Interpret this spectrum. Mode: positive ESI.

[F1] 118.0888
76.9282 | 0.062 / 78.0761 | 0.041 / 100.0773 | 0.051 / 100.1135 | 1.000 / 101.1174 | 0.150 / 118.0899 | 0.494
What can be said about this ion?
Small ions: 100.0773 C5H10NO+. It comes off at 0.3 min.

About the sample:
MS platform: maXis
Run type: blank
Project: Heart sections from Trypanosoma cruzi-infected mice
